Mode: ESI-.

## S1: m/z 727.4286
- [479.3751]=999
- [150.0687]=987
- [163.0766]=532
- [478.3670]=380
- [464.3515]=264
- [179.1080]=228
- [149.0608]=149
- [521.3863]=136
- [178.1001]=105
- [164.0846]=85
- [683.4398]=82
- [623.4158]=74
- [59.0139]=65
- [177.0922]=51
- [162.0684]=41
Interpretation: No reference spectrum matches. Tentative formulas, best first: C38H63O13-, score 0.38; C39H59N4O9-, score 0.09. By mass alone: 59.0139 C2H3O2-. Energy setting: 27.5.

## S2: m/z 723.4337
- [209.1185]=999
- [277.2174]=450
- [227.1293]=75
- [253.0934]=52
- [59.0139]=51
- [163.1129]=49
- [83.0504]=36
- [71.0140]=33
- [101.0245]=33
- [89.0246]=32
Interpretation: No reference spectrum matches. Tentative formulas, best first: C39H63O12-, score 0.51; C40H59N4O8-, score 0.11. Under C39H63O12-: fragment formulas: 277.2174 C18H29O2-, 253.0934 C9H17O8-, 227.1293 C12H19O4-, 209.1185 C12H17O3-, 163.1129 C11H15O-, 59.0139 C2H3O2-. Energy setting: 27.5.

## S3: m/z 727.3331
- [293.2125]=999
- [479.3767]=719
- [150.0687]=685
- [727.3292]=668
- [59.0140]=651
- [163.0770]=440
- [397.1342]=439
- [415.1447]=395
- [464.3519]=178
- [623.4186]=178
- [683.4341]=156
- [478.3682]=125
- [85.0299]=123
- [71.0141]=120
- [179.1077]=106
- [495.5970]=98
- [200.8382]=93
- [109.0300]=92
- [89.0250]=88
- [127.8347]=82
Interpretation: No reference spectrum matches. Formula: undetermined. By mass alone: 109.0300 C6H5O2-, 89.0250 C3H5O3-, 85.0299 C4H5O2-, 71.0141 C3H3O2-, 59.0140 C2H3O2-. Energy setting: 27.5.

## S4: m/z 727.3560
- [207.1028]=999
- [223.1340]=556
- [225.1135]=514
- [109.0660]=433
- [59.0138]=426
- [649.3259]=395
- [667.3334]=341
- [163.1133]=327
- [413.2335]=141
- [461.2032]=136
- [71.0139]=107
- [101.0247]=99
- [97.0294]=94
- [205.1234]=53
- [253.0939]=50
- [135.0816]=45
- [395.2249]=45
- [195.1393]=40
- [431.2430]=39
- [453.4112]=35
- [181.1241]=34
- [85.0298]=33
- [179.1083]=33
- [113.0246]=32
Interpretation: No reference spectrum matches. Tentative formulas, best first: C37H51N4O11-, score 0.13. By mass alone: 163.1133 C11H15O-, 109.0660 C7H9O-, 101.0247 C4H5O3-, 97.0294 C5H5O2-, 71.0139 C3H3O2-, 59.0138 C2H3O2-. Energy setting: 27.5.

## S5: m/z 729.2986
- [119.0502]=999 <C8H7O->
- [163.0401]=772 <C9H7O3->
- [325.0934]=107 <C15H17O8->
Interpretation: Tentative composition C34H49O17-. (p = 0.68). Energy setting: 27.5.

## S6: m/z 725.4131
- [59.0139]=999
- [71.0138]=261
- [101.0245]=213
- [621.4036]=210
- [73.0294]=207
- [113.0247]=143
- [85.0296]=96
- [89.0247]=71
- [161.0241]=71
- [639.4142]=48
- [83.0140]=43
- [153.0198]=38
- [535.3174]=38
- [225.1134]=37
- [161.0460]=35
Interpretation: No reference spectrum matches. Tentative formulas, best first: C39H57N4O9-, score 0.21. By mass alone: 113.0247 C5H5O3-, 101.0245 C4H5O3-, 89.0247 C3H5O3-, 85.0296 C4H5O2-, 73.0294 C3H5O2-, 71.0138 C3H3O2-, 59.0139 C2H3O2-. Energy setting: 27.5.

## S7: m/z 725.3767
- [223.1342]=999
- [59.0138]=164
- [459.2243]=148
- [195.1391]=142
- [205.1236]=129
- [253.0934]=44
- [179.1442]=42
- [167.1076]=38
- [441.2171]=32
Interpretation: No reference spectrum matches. Tentative formulas, best first: C37H57O14-, score 0.47. By mass alone: 59.0138 C2H3O2-. Energy setting: 27.5.

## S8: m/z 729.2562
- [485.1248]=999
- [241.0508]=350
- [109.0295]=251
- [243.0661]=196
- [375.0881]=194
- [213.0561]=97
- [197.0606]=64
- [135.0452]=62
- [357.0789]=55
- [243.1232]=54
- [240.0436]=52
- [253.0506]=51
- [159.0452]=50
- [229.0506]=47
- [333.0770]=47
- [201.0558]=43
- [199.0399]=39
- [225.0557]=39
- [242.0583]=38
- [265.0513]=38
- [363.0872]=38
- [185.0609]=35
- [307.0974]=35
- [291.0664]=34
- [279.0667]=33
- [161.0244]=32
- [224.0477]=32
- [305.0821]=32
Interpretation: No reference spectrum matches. Tentative formulas, best first: C40H41O13-, score 0.51; C28H45N2O20-, score 0.20. Top candidate: [M-H]- of C40H42O13. Under C40H41O13-: main product ions: 485.1248 C28H21O8-, 375.0881 C22H15O6-, 333.0770 C20H13O5-, 253.0506 C15H9O4-, 243.1232 C12H19O5-, 243.0661 C14H11O4-, 241.0508 C14H9O4-, 229.0506 C13H9O4-, 213.0561 C13H9O3-, 201.0558 C12H9O3-, 197.0606 C13H9O2-, 159.0452 C10H7O2-, 135.0452 C8H7O2-, 109.0295 C6H5O2-. Energy setting: 27.5.

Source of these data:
Source given for the study: Alsophila spinulosa
Acquired on: Q Exactive
Project: Reference metabolome of Alsophila spinulosa, several tissues, redundant spectra removed
